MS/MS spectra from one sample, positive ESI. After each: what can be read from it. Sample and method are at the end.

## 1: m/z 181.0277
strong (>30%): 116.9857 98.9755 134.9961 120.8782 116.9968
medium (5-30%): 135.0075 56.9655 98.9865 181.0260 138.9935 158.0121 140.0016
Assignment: Reads as calcium adduct ion (CaC6H9N2O2+). RT 2.0 min.

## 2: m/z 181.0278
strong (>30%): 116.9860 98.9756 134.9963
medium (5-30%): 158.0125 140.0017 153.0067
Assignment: Reads as calcium adduct ion (CaC6H9N2O2+). RT 2.2 min.

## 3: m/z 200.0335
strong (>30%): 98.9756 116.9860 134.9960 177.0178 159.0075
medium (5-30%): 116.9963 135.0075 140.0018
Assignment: Reads as calcium adduct ion (CaC5H10N3O3+). RT 2.3 min.

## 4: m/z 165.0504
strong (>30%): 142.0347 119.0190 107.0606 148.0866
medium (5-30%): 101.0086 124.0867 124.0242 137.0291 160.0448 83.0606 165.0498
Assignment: Reads as magnesium adduct ion (MgC6H9N2O2+). RT 2.0 min.

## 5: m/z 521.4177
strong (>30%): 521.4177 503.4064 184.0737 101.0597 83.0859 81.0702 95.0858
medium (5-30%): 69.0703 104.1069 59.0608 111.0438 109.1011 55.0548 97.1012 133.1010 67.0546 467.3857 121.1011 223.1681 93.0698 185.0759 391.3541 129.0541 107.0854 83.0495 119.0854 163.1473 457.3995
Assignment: Low-mass fragments fit 133.1010 C10H13+, 121.1011 C9H13+, 119.0854 C9H11+, 111.0438 C6H7O2+, 109.1011 C8H13+, 107.0854 C8H11+, 104.1069 C5H14NO+, 101.0597 C5H9O2+, 97.1012 C7H13+, 95.0858 C7H11+, 93.0698 C7H9+, 83.0859 C6H11+, 83.0495 C5H7O+, 81.0702 C6H9+, 69.0703 C5H9+, 67.0546 C5H7+, 59.0608 C2H7N2+, 55.0548 C4H7+. RT 2.0 min.

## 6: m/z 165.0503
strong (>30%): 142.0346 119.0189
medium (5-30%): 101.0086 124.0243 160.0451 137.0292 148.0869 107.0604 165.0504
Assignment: Reads as magnesium adduct ion (MgC6H9N2O2+). RT 2.5 min.

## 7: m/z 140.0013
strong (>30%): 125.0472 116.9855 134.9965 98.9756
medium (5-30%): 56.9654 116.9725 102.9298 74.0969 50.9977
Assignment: Likely inorganic or metal-containing ion. A better scan would help confirm this. RT 1.9 min.

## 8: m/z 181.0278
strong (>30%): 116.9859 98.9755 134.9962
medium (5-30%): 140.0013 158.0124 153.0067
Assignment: Reads as calcium adduct ion (CaC6H9N2O2+). RT 2.4 min.

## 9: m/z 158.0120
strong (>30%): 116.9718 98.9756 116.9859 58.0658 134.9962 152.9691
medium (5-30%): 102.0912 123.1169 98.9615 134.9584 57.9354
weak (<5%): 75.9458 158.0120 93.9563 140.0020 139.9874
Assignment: Likely inorganic or metal-containing ion. RT 2.4 min.

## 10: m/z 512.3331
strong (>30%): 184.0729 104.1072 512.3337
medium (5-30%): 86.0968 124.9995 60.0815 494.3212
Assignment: A weak lead: LPC 16:0;O, C24H50NO8P, [M+H]+. RT 2.3 min.
Fragment ions: 60.0815 C3H10N+; 86.0968 C5H12N+; 104.1072 C5H14NO+; 124.9995 C2H6O4P+; 184.0729 C5H15NO4P+; 512.3337 C24H51NO8P+ (precursor)

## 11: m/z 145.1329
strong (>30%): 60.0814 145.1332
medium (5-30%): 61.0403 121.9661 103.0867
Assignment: [M+H]+ of C7H16N2O; a weak lead is 1,3-Dipropan-2-ylurea, CC(C)NC(=O)NC(C)C or something close to it. RT 2.8 min.
Fragment ions: 60.0814 C3H10N+; 103.0867 C4H11N2O+; 145.1332 C7H17N2O+ (precursor)
Structure candidates for C7H16N2O [M+H]+, most likely first: 1,3-Dipropan-2-ylurea, CC(C)NC(=O)NC(C)C, p=40%; something else, p=60%

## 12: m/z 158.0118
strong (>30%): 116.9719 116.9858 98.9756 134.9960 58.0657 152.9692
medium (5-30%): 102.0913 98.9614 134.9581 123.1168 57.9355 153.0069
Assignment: Likely inorganic or metal-containing ion. RT 2.8 min.

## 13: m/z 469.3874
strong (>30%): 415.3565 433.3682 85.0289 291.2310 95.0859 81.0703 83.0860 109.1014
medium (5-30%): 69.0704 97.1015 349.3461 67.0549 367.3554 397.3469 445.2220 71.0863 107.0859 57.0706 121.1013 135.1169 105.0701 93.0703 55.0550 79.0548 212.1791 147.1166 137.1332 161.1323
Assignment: Best ion formula, uncertain: C28H53O5+. A better scan would help confirm this. RT 2.0 min.
Fragment ions: 55.0550 C4H7+; 57.0706 C4H9+; 67.0549 C5H7+; 69.0704 C5H9+; 71.0863 C5H11+; 79.0548 C6H7+; 81.0703 C6H9+; 83.0860 C6H11+; 85.0289 C4H5O2+; 93.0703 C7H9+; 95.0859 C7H11+; 97.1015 C7H13+; 105.0701 C8H9+; 107.0859 C8H11+; 109.1014 C8H13+; 121.1013 C9H13+; 135.1169 C10H15+; 137.1332 C10H17+; 147.1166 C11H15+; 161.1323 C12H17+; 349.3461 C24H45O+; 397.3469 C28H45O+; 415.3565 C28H47O2+; 433.3682 C28H49O3+

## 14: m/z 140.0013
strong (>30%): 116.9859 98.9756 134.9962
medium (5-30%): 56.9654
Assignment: Likely inorganic or metal-containing ion. RT 2.6 min.

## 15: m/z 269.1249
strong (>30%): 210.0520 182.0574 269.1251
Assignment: [M+Na]+ of C14H18N2O2, probably Hypaphorine, C[N+](C)(C)C(Cc1c[nH]c2ccccc12)C(=O)O. A better scan would help confirm this. RT 2.9 min.
Fragment ions: 182.0574 C10H9NNaO+; 210.0520 C11H9NNaO2+; 269.1251 C14H18N2NaO2+ (precursor)
Structure candidates, most likely first: Hypaphorine, C[N+](C)(C)C(Cc1c[nH]c2ccccc12)C(=O)O as [M+Na]+, p=74%; 3-(1H-indol-3-yl)-2-(propylamino)propanoic acid, CCCNC(Cc1c[nH]c2ccccc12)C(=O)O as [M+Na]+, p=5%; something else, p=21%

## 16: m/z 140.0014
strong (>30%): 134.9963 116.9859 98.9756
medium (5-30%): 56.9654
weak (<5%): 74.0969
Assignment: Likely inorganic or metal-containing ion. RT 2.1 min.

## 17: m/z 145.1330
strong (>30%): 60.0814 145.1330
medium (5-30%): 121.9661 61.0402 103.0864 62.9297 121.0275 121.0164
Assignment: [M+H]+ of C7H16N2O; a weak lead is 1,3-Dipropan-2-ylurea, CC(C)NC(=O)NC(C)C or something close to it. RT 2.3 min.
Fragment ions: 60.0814 C3H10N+; 103.0864 C4H11N2O+; 145.1330 C7H17N2O+ (precursor)
Structure candidates for C7H16N2O [M+H]+, most likely first: 1,3-Dipropan-2-ylurea, CC(C)NC(=O)NC(C)C, p=40%; something else, p=60%

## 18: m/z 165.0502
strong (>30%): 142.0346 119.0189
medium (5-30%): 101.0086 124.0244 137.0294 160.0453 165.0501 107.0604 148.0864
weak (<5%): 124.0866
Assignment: Reads as magnesium adduct ion (MgC6H9N2O2+). RT 2.7 min.

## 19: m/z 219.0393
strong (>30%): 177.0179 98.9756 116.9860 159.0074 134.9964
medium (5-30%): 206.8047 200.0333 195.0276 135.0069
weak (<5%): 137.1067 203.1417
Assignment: Reads as calcium adduct ion (CaC4H11N4O4+). RT 2.0 min.

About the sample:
Organism or sample type: Homo sapiens
MS platform: Q-Exactive HF
Run details: time: before training; treatment: before mindfulness training (control)
Title: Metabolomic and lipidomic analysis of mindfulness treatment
